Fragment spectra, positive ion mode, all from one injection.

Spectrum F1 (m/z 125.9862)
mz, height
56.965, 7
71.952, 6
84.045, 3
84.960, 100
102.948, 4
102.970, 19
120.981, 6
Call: Probably not a sample metabolite as such: calcium adduct ion, CaC3H4NO2+. RT = 415 s

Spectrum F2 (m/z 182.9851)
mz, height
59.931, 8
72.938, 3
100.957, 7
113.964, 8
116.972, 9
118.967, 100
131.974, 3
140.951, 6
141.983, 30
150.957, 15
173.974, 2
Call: Reads as inorganic or metal-containing ion. RT = 416 s

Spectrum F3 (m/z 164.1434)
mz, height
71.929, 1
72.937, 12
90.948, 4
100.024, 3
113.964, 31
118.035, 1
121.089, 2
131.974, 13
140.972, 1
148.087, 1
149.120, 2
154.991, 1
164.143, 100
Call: Reads as inorganic or metal-containing ion. RT = 429 s

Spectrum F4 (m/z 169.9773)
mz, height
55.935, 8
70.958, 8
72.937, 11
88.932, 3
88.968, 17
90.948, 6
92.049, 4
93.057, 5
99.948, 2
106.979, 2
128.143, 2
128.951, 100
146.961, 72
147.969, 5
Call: Reads as inorganic or metal-containing ion. RT = 429 s

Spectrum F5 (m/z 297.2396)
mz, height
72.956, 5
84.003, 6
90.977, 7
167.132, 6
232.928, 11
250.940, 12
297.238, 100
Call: Reads as inorganic or metal-containing ion. This scan alone may not settle the call. RT = 428 s

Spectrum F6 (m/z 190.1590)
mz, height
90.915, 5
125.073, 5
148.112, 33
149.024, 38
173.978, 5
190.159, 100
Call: Ion C13H20N+, likely [M+H]+ of C13H19N; structure open. RT = 420 s

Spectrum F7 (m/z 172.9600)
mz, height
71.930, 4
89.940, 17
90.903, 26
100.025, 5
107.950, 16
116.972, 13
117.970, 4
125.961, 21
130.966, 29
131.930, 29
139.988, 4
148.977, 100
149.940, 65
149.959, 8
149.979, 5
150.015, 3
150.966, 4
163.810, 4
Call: Reads as inorganic or metal-containing ion. RT = 430 s

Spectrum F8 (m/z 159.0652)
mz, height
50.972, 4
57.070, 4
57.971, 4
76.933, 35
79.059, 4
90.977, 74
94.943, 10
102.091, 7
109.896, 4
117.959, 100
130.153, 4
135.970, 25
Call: Reads as inorganic or metal-containing ion. RT = 417 s

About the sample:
Acquired on: Q Exactive
Run type: blank
Method: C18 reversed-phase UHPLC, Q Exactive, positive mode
Project: SEED - Rat Cecum
